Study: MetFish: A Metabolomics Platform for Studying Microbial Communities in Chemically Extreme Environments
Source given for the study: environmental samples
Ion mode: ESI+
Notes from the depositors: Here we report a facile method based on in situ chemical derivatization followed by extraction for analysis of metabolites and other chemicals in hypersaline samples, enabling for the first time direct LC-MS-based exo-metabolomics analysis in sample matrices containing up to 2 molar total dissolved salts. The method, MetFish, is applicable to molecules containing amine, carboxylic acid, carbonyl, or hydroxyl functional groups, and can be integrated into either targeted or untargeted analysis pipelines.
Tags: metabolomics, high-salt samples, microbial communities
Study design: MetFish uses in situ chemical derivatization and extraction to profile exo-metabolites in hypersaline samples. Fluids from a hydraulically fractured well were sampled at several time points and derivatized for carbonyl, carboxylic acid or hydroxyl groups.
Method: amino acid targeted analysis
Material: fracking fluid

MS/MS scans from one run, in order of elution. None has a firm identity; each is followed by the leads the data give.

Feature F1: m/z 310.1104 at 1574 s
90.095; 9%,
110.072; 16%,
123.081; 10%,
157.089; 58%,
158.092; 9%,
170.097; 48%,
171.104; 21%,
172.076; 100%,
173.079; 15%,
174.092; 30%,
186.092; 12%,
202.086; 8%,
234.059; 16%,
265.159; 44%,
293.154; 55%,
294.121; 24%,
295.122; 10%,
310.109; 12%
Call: Low-mass fragments fit 123.081 C8H11O+, 110.072 C5H8N3+. Commonly read as 110.072 (histidine immonium), though other structures fit.

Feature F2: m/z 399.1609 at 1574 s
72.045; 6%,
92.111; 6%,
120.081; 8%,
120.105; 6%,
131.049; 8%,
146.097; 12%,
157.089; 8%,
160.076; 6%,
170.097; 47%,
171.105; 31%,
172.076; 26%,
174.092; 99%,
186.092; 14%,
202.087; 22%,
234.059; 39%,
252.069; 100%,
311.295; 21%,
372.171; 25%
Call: Low-mass fragments fit 146.097 C10H12N+, 120.081 C8H10N+, 72.045 C3H6NO+.

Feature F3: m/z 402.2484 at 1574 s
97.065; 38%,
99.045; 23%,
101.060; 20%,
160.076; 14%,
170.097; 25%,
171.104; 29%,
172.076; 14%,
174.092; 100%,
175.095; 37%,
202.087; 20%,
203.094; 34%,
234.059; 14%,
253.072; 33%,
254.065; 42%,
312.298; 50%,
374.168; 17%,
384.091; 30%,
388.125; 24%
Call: Low-mass fragments fit 101.060 C5H9O2+, 99.045 C5H7O2+, 97.065 C6H9O+.

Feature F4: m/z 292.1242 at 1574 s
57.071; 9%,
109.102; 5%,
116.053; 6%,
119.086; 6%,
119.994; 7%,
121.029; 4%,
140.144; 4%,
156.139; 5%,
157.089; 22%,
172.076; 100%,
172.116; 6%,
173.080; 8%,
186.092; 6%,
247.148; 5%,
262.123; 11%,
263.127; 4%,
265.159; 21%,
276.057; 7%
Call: Low-mass fragments fit 57.071 C4H9+.

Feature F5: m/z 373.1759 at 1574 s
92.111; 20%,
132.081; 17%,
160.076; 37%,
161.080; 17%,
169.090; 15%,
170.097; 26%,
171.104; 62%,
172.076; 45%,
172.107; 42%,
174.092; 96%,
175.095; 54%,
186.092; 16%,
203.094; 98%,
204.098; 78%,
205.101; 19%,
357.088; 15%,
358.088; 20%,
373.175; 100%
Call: Low-mass fragments fit 132.081 C9H10N+.

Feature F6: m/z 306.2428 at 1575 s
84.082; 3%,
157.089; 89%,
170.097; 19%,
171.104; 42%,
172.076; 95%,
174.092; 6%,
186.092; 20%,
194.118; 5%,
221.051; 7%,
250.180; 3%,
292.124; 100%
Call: Ion formula probably C19H32NO2+. Much of the strong signal is not assigned to this ion.

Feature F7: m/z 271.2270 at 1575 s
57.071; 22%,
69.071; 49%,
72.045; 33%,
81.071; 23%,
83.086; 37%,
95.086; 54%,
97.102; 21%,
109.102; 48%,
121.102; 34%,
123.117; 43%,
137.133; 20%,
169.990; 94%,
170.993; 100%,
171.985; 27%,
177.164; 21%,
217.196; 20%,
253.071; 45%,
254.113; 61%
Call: Ion formula probably C16H31O3+.
Assigned peaks: 57.071 = C4H9+ | 69.071 = C5H9+ | 81.071 = C6H9+ | 83.086 = C6H11+ | 95.086 = C7H11+ | 97.102 = C7H13+ | 109.102 = C8H13+ | 121.102 = C9H13+ | 123.117 = C9H15+ | 137.133 = C10H17+ | 177.164 = C13H21+ | 217.196 = C16H25+

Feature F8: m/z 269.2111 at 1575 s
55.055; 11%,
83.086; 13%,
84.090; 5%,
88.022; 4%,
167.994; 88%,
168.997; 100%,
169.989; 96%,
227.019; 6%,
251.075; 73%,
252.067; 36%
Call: Low-mass fragments fit 83.086 C6H11+, 55.055 C4H7+.

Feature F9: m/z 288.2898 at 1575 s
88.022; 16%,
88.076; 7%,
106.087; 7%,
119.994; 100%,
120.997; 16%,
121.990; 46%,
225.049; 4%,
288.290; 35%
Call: Low-mass fragments fit 106.087 C4H12NO2+, 88.076 C4H10NO+.

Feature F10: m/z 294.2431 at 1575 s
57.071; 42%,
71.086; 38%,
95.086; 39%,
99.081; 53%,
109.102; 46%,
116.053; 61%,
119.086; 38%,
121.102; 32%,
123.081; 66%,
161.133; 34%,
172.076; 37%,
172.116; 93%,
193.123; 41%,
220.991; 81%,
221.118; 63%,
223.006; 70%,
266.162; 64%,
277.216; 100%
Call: Composition C18H32NO2+; not identified further.
Assigned peaks: 57.071 = C4H9+ | 71.086 = C5H11+ | 95.086 = C7H11+ | 99.081 = C6H11O+ | 109.102 = C8H13+ | 119.086 = C9H11+ | 121.102 = C9H13+ | 123.081 = C8H11O+ | 161.133 = C12H17+ | 193.123 = C12H17O2+

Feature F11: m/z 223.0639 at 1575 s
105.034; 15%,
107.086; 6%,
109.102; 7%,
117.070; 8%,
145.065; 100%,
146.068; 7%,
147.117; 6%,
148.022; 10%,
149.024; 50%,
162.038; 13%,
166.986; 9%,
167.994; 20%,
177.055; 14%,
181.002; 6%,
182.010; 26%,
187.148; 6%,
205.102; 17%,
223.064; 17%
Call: Low-mass fragments fit 117.070 C9H9+, 107.086 C8H11+.

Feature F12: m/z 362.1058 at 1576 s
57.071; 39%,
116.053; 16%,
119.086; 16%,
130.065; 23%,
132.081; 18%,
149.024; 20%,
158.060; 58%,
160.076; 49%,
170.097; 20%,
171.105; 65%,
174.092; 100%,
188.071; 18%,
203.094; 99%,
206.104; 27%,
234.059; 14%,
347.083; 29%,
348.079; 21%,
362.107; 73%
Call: Candidate ion formulas, none certain: C18H20NO5S+, score 0.87. Top candidate: [M+H]+ of C18H19NO5S. Under C18H20NO5S+: fragment formulas: 234.059 C12H12NO2S+, 188.071 C11H10NO2+, 160.076 C10H10NO+, 158.060 C10H8NO+, 149.024 C8H5O3+, 132.081 C9H10N+, 130.065 C9H8N+, 119.086 C9H11+, 116.053 C5H10NS+, 57.071 C4H9+.

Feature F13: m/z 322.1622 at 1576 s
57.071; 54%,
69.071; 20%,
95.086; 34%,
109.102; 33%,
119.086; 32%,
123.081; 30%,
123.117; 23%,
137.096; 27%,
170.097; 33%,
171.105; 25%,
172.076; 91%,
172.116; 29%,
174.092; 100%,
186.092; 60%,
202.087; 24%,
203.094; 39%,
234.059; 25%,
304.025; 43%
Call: Low-mass fragments fit 123.117 C9H15+, 123.081 C8H11O+, 119.086 C9H11+, 109.102 C8H13+, 95.086 C7H11+, 69.071 C5H9+, 57.071 C4H9+.

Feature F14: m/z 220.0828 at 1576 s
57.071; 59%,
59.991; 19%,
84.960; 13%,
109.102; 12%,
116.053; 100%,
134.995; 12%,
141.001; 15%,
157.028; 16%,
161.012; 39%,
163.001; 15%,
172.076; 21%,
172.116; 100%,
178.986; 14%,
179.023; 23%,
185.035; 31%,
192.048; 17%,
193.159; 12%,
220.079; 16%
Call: Candidate ion formulas, none certain: C9H18NOS2+, score 0.40. Low-mass fragments fit 57.071 C4H9+.

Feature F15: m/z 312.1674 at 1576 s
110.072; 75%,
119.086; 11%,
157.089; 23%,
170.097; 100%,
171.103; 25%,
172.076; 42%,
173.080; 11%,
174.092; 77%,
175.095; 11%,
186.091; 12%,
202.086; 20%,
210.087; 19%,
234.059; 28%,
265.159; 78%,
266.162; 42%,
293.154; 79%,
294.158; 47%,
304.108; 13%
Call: Losses from the precursor: H2O to 294.158, CH2O2 to 266.162. Low-mass fragments fit 119.086 C9H11+, 110.072 C5H8N3+. Commonly read as 110.072 (histidine immonium), though other structures fit.

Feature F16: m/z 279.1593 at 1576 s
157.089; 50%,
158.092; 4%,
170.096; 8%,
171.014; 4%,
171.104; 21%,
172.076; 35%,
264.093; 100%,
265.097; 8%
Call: Ion C16H23O4+, likely [M+H]+ of C16H22O4; structure open.

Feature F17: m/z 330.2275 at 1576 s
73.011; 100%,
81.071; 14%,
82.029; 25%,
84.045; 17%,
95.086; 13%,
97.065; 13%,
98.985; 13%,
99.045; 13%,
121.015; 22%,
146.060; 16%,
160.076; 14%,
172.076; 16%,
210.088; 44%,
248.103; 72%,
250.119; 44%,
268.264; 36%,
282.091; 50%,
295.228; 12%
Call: Ion formula probably C17H32NO5+. Much of the strong signal is not assigned to this ion.

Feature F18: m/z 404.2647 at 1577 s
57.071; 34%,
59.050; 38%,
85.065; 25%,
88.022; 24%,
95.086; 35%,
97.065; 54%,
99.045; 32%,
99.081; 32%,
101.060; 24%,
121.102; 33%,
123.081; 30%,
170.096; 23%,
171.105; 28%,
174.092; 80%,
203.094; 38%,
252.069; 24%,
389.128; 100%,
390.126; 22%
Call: Low-mass fragments fit 121.102 C9H13+, 101.060 C5H9O2+, 99.081 C6H11O+, 99.045 C5H7O2+, 97.065 C6H9O+, 95.086 C7H11+, 85.065 C5H9O+, 59.050 C3H7O+, 57.071 C4H9+.

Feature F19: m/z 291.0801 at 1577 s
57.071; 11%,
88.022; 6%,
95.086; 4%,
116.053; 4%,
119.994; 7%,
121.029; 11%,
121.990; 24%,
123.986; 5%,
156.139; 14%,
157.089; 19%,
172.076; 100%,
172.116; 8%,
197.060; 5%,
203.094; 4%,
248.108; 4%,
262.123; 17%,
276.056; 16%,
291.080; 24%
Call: Candidate ion formulas, none certain: C14H15N2O3S+, score 0.43. Low-mass fragments fit 57.071 C4H9+.

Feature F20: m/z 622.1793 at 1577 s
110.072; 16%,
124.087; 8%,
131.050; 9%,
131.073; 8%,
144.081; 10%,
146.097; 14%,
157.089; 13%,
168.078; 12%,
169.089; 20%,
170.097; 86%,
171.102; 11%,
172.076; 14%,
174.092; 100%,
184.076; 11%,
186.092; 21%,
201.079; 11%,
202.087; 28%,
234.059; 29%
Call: Tentatively CN(C)c1cccc2c(S(=O)(=O)NC(Cc3cn(S(=O)(=O)c4cccc5c(N(C)C)cccc45)cn3)C(=O)O)cccc12 or a related isomer (C30H31N5O6S2, [M+H]+).
Ranked candidates for C30H31N5O6S2 [M+H]+: CN(C)c1cccc2c(S(=O)(=O)NC(Cc3cn(S(=O)(=O)c4cccc5c(N(C)C)cccc45)cn3)C(=O)O)cccc12 (0.35) | CN(C)c1cccc2c(S(=O)(=O)N(C(Cc3cnc[nH]3)C(=O)O)S(=O)(=O)c3cccc4c(N(C)C)cccc34)cccc12 (0.06) | not listed (0.59)
Assigned peaks: 110.072 = C5H8N3+ | 124.087 = C6H10N3+ | 131.050 = C9H7O+ | 144.081 = C10H10N+ | 146.097 = C10H12N+ | 157.089 = C11H11N+• | 168.078 = C7H10N3O2+ | 169.089 = C12H11N+• | 172.076 = C11H10NO+ | 186.092 = C12H12NO+ | 202.087 = C12H12NO2+ | 234.059 = C12H12NO2S+

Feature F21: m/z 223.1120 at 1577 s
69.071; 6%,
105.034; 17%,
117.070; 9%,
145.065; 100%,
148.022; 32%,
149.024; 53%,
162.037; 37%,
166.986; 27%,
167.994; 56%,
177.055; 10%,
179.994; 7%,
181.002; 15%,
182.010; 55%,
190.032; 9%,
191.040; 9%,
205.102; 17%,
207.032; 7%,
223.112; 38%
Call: Ion formula probably C16H15O+. Much of the strong signal is not assigned to this ion.

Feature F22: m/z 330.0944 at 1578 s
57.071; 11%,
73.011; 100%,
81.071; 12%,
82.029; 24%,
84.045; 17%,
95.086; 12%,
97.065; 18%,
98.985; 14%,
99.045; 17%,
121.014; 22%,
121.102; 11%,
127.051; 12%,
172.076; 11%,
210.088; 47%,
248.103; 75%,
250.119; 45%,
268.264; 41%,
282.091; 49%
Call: Candidate ion formulas, none certain: C13H20N3O3S2+, score 0.33. Losses from the precursor: CH4S to 282.091. Low-mass fragments fit 127.051 C5H7N2O2+, 121.102 C9H13+, 99.045 C5H7O2+, 97.065 C6H9O+, 95.086 C7H11+, 84.045 C4H6NO+, 82.029 C4H4NO+, 81.071 C6H9+, 57.071 C4H9+. Commonly read as 84.045 (glutamate or glutamine fragment), though other structures fit.

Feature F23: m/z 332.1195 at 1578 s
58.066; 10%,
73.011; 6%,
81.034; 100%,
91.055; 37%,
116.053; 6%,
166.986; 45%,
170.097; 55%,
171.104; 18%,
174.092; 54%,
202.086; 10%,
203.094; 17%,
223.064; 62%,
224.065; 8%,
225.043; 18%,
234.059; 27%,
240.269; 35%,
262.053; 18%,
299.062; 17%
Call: Candidate ion formulas, none certain: C14H23ClN3O2S+, score 0.10; C13H23N3O3PS+, score 0.09. Low-mass fragments fit 91.055 C7H7+, 81.034 C5H5O+, 58.066 C3H8N+. Commonly read as 91.055 (benzyl or tropylium), though other structures fit.

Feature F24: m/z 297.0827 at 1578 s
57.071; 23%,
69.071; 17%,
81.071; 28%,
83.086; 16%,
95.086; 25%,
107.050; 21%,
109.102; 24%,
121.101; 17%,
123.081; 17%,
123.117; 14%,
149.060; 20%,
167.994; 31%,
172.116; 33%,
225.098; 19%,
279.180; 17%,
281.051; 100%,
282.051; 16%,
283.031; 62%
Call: Low-mass fragments fit 95.086 C7H11+, 83.086 C6H11+, 81.071 C6H9+, 69.071 C5H9+, 57.071 C4H9+.

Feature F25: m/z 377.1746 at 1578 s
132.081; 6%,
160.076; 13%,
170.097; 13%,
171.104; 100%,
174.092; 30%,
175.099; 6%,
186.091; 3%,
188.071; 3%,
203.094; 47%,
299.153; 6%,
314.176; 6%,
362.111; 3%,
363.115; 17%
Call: Candidate ion formulas, none certain: C19H26ClN4O2+, score 0.13. Low-mass fragments fit 132.081 C9H10N+.
